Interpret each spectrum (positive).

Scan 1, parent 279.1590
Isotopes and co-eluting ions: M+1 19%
149.0232; 100 C8H5O3+ | 150.0265; 6
-> Tentatively Dibutyl phthalate, CCCCOC(=O)c1ccccc1C(=O)OCCCC or a related isomer (C16H22O4, [M+H]+). Class: Benzene and substituted derivatives. Estimated probability 0.52. Retention 1483 s. CE 25.
Chance of each structure for C16H22O4 [M+H]+: Dibutyl phthalate, CCCCOC(=O)c1ccccc1C(=O)OCCCC: 0.41 | Butyl isobutyl phthalate, CCCCOC(=O)c1ccccc1C(=O)OCC(C)C: 0.10 | Octyl hydrogen phthalate, CCCCCCCCOC(=O)c1ccccc1C(=O)O: 0.08 | Diisobutyl phthalate, CC(C)COC(=O)c1ccccc1C(=O)OCC(C)C: 0.04 | not listed: 0.37

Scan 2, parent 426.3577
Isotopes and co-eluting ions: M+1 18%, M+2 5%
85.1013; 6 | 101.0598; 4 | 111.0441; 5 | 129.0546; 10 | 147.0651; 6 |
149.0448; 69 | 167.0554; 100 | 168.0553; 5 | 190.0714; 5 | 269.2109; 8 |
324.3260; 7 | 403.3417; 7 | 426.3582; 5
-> Likely siloxane background ion. Estimated probability 0.95. Retention 1484 s. CE 25.

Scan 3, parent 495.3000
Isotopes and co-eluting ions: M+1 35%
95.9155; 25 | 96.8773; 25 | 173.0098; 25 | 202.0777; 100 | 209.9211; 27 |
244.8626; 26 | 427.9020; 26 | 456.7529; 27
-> [M]+ of C33H39N2O2; best candidate, uncertain: Cc1ccc(-c2ccc3c(c2)C=C(C(=O)Nc2ccc(C[N+](C)(C)C4CCOCC4)cc2)CCC3)cc1. Some main peaks are unassigned, so the spectrum may be mixed. Retention 1489 s. CE 25.

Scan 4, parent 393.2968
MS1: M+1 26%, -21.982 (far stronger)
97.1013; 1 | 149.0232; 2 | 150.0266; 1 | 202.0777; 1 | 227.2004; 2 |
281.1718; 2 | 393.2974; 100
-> Ion formula C22H42NaO4+; adduct and structure open. Retention 1490 s. CE 25.

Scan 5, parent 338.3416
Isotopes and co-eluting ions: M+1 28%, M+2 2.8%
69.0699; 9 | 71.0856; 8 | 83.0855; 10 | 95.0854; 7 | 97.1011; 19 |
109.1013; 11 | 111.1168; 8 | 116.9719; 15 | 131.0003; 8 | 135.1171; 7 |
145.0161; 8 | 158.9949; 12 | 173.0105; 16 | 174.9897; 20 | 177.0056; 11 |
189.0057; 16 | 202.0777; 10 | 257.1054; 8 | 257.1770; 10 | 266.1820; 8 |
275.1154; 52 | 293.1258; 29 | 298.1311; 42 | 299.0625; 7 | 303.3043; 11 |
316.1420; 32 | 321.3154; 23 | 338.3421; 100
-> Tentative composition C22H44NO+. Some main peaks are unassigned, so the spectrum may be mixed. Retention 1492 s. CE 25.

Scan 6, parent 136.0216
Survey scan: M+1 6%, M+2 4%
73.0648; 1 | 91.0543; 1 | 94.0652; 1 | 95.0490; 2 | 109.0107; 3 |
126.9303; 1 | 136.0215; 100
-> Ion formula C7H6NS+; adduct and structure open. Retention 1493 s. CE 25.

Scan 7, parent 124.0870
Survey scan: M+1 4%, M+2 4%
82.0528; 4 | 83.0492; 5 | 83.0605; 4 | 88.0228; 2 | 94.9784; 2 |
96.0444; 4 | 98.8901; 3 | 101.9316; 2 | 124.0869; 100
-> Tentative composition C6H10N3+. Retention 1501 s. CE 25.

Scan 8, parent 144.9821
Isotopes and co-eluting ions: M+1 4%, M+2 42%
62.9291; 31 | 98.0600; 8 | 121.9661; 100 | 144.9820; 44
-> Likely inorganic or metal-containing ion. Estimated probability 0.80. Retention 1508 s. CE 25.

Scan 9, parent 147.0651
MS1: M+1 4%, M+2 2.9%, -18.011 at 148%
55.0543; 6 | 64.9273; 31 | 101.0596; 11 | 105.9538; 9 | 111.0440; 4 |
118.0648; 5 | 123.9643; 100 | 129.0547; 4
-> Ion formula C6H11O4+; adduct and structure open. Some main peaks are unassigned, so the spectrum may be mixed. Retention 1508 s. CE 25.

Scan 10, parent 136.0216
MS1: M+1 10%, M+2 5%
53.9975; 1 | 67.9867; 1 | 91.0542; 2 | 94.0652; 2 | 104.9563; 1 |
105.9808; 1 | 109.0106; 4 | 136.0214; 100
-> Ion formula C7H6NS+; adduct and structure open. A better scan would help confirm this. Retention 1529 s. CE 25.

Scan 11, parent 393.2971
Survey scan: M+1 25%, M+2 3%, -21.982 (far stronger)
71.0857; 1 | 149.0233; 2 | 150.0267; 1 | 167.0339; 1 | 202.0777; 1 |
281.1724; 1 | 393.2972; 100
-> Ion formula C22H42NaO4+; adduct and structure open. Retention 1536 s. CE 25.

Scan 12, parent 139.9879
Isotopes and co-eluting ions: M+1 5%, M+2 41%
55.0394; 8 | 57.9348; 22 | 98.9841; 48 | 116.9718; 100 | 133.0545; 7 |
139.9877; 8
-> Likely inorganic or metal-containing ion. Estimated probability 0.80. Retention 1537 s. CE 25.

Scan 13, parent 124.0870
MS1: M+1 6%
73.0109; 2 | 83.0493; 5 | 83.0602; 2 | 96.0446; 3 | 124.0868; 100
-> Tentative composition C6H10N3+. Retention 1545 s. CE 25.

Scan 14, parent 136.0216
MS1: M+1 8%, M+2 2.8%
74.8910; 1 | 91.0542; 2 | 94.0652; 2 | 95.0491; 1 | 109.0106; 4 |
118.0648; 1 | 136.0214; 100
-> Ion formula C7H6NS+; adduct and structure open. Retention 1553 s. CE 25.

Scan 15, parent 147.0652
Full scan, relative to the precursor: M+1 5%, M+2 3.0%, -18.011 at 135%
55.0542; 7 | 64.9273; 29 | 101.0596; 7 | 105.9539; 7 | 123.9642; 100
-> Ion formula C6H11O4+; adduct and structure open. Some main peaks are unassigned, so the spectrum may be mixed. Retention 1554 s. CE 25.

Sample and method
Organism or sample type: Homo sapiens
MS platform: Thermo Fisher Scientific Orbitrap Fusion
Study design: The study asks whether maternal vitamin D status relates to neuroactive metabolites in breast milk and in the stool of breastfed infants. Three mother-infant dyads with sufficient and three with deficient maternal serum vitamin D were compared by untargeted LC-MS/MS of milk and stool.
Extract: methanol
Clinical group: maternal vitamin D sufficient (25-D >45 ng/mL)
Material: breast milk
Sample: sample source: Maternal Breast Milk MS Ionization; vitamin d status: High
Data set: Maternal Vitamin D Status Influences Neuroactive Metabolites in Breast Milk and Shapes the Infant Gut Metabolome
